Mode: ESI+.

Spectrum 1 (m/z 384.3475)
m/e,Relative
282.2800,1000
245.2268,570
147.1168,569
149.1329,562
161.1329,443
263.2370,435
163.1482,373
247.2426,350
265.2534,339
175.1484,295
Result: Ion formula probably C23H46NO3+. Estimated probability 0.76. Retention time: 4.8 min.
Peak formulas, by exact mass: 147.1168: C11H15+; 149.1329: C11H17+; 161.1329: C12H17+; 163.1482: C12H19+; 175.1484: C13H19+; 265.2534: C18H33O+; 282.2800: C18H36NO+

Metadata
Instrument: maXis
Preparation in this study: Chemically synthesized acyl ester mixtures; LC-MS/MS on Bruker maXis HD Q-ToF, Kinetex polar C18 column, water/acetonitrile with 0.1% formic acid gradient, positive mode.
Run type: standard
Method: LC-MS/MS, maXis Q-ToF, positive mode
Material: synthetic acyl ester mixture with fatty acid C5:0
Study: Synthetic mixtures of acyl esters
Repository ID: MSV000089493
